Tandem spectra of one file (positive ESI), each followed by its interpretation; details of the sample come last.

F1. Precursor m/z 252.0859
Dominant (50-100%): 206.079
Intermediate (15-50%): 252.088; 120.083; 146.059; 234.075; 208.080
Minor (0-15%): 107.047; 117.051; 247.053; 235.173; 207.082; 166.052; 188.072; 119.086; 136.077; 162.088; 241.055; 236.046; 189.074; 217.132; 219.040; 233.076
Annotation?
Ion formula C12H14NO5+; adduct and structure open. Elutes at 2.1 min.

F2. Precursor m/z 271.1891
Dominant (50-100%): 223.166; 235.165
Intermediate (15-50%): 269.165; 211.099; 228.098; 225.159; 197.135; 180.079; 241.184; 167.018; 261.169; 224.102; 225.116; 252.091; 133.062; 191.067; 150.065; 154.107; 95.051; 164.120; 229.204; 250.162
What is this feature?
Ion formula C15H27O4+; adduct and structure open. This scan alone may not settle the call. Much of the strong signal is not assigned to this ion. Elutes at 2.1 min.

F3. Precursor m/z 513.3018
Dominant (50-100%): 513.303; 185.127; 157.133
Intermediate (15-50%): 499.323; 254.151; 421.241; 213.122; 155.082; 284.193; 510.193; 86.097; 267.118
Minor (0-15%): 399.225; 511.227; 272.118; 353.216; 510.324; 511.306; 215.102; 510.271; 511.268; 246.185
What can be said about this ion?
By mass alone: 86.097 C5H12N+. Possible markers: 86.097 (leucine or isoleucine immonium). Elutes at 2.1 min.

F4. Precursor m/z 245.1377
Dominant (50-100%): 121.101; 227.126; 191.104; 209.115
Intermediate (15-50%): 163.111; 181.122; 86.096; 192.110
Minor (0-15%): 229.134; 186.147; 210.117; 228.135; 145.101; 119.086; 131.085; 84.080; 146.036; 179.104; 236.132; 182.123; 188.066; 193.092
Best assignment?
Losses from the precursor: H2O to 227.126, CH2O2 + H2O to 181.122. By mass alone: 121.101 C9H13+, 119.086 C9H11+, 86.096 C5H12N+, 84.080 C5H10N+. Possible markers: 86.096 (leucine or isoleucine immonium). Elutes at 2.1 min.

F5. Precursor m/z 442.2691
Dominant (50-100%): 442.269 [C25H36N3O4+ (precursor)]
Intermediate (15-50%): 206.116 [C12H16NO2+]
Minor (0-15%): 205.132 [C12H17N2O+]; 425.243 [C25H33N2O4+ loss of NH3]; 276.207 [C16H26N3O+ loss of C9H10O3]; 294.214; 440.236; 277.194 [C21H25+ loss of C4H11N3O4]; 207.118; 440.191; 220.135; 223.146; 149.060 [C9H9O2+]; 130.083; 278.193; 440.131; 295.221; 116.070 [C5H10NO2+]; 184.072; 207.099; 249.100; 406.202
Best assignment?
Likely formula C25H35N3O4 ([M+H]+, ion C25H36N3O4+). Class: Phenols. Elutes at 2.2 min.
Structure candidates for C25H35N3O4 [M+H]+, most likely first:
  NCCCCN(CCCNC(=O)CCc1ccc(O)cc1)C(=O)CCc1ccc(O)cc1 (in silico): 0.11
  O=C(CCc1ccc(O)cc1)NCCCCNCCCNC(=O)CCc1ccc(O)cc1 (in silico): 0.05
  something else: 0.84

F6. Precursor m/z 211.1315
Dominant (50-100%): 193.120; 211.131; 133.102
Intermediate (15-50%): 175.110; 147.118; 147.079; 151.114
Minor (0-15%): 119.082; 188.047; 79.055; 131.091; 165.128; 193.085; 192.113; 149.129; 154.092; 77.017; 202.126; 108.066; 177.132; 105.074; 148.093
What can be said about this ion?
Ion formula probably C12H19O3+. Elutes at 2.2 min.

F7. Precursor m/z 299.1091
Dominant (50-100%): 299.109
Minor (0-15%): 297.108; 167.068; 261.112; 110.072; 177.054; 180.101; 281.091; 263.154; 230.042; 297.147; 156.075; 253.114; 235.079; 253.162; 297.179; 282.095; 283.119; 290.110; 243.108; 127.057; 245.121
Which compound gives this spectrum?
Ion formula C12H20NaO7+; adduct and structure open. Another ion of the same compound would help confirm this. Elutes at 2.3 min.

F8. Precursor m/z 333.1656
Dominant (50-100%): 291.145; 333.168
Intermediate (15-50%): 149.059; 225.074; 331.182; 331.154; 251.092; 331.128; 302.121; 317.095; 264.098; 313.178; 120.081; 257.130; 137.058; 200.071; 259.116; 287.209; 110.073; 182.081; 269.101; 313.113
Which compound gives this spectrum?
By mass alone: 120.081 C8H10N+. Possible markers: 120.081 (phenylalanine immonium). Elutes at 2.3 min.

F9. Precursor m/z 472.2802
Dominant (50-100%): 472.281 [C26H38N3O5+ (precursor)]
Intermediate (15-50%): 206.117 [C12H16NO2+]; 236.128 [C13H18NO3+]
Minor (0-15%): 137.059 [C8H9O2+]; 455.254 [C26H35N2O5+ loss of NH3]; 207.118; 237.131; 223.143 [C12H19N2O2+]; 294.216 [C16H28N3O2+ loss of C10H10O3]; 250.141; 306.217 [C17H28N3O2+ loss of C9H10O3]; 470.256; 276.203; 205.132 [C12H17N2O+]; 277.187; 307.200 [C17H27N2O3+ loss of C9H11NO2]; 470.185; 324.221; 456.257; 179.067; 307.226 [C19H31O3+ loss of C7H7N3O2]; 253.152
What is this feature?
Ion formula probably C26H38N3O5+. Elutes at 2.3 min.
Structure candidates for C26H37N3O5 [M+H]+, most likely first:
  COc1cc(CCC(=O)NCCCN(CCCCN)C(=O)CCc2ccc(O)cc2)ccc1O (in silico): 0.07
  COc1cc(CCC(=O)NCCCCNCCCNC(=O)CCc2ccc(O)cc2)ccc1O (in silico): 0.03
  something else: 0.90

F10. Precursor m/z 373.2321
Dominant (50-100%): 373.232 [C18H33N2O6+ (precursor)]; 355.223 [C18H31N2O5+ loss of H2O]; 353.206; 371.204; 307.198
Intermediate (15-50%): 82.065 [C5H8N+]; 84.080 [C5H10N+]; 309.217 [C17H29N2O3+ loss of CH2O2 + H2O]; 289.190 [C17H25N2O2+ loss of CH8O4]; 130.084; 107.053; 111.044 [C6H7O2+]; 227.120
Minor (0-15%): 86.097 [C5H12N+]; 137.059 [C8H9O2+]; 354.211; 327.226 [C17H31N2O4+ loss of CH2O2]; 356.230 [C18H32N2O5+•]; 232.094; 353.106; 371.151; 218.063
Best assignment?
Ion formula probably C18H33N2O6+. Elutes at 2.3 min.
Structure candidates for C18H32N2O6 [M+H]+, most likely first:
  Bengamide E', CCC(C)C=CC(O)C(O)C(O)C(OC)C(=O)NC1CCCCNC1=O: 0.20
  COC(C(=O)NC1CCCCNC1=O)C(O)C(O)C(O)C=CC(C)(C)C: 0.04
  something else: 0.76

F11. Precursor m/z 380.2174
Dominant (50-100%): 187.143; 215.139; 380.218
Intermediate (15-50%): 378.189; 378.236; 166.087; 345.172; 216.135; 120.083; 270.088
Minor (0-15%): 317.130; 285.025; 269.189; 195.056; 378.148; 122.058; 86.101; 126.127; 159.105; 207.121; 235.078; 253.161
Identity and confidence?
Ion formula probably C19H30N3O5+. Elutes at 2.3 min.

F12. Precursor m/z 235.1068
Dominant (50-100%): 235.107 [C12H15N2O3+ (precursor)]
Intermediate (15-50%): 217.094; 191.081 [C10H11N2O2+ loss of C2H4O]
Minor (0-15%): 189.101 [C11H13N2O+ loss of CH2O2]; 161.107 [C10H13N2+ loss of C2H2O3]; 147.091 [C9H11N2+ loss of C3H4O3]; 218.099; 173.071 [C10H9N2O+ loss of C2H6O2]; 205.159; 145.076 [C9H9N2+ loss of C3H6O3]; 131.073; 192.079; 203.067; 161.069; 174.074; 202.046; 217.165; 108.925; 116.050; 180.071; 202.105; 222.099
Annotation?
Likely formula C12H14N2O3 ([M+H]+, ion C12H15N2O3+). This scan alone may not settle the call. Elutes at 2.3 min.

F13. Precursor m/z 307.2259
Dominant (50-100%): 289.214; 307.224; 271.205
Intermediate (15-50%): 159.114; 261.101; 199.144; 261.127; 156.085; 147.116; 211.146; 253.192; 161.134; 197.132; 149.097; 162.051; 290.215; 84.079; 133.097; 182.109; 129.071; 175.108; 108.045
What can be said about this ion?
Losses from the precursor: H2O to 289.214, 2 H2O to 271.205. By mass alone: 147.116 C11H15+. Elutes at 2.3 min.

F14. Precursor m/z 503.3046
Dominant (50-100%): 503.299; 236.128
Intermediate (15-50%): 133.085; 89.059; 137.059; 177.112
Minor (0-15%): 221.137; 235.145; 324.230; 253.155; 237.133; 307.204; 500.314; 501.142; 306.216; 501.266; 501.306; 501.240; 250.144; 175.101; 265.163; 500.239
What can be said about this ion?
By mass alone: 89.059 C4H9O2+. Possible markers: 89.059 (polyethylene glycol unit). Tentative formulas, best first: C23H43N4O8+, score 0.19. Elutes at 2.3 min.

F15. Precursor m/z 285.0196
Dominant (50-100%): 285.020 [C10H10ClN4O2S+ (precursor)]; 156.010 [C6H6NO2S+ loss of C4H4ClN3]
Minor (0-15%): 108.044 [C6H6NO+ loss of C4H4ClN3OS]; 92.049 [C6H6N+ loss of C4H4ClN3O2S]; 157.014; 130.015; 158.006
Annotation?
[M+H]+ of C10H9ClN4O2S; best candidate, uncertain: Sulfachloropyridazine, Nc1ccc(S(=O)(=O)Nc2ccc(Cl)nn2)cc1. Class: Benzene and substituted derivatives. Elutes at 2.3 min.
Structure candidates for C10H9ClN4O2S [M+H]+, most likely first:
  Sulfachloropyridazine, Nc1ccc(S(=O)(=O)Nc2ccc(Cl)nn2)cc1: 0.65
  Sulfaclozine, Nc1ccc(S(=O)(=O)Nc2cncc(Cl)n2)cc1: 0.04
  something else: 0.31

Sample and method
Organism: Mus musculus
MS platform: maXis
Preparation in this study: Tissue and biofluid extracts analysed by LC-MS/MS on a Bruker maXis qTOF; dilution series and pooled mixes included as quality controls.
Sample: material: feces; treatment: saline, Streptococcus
Project: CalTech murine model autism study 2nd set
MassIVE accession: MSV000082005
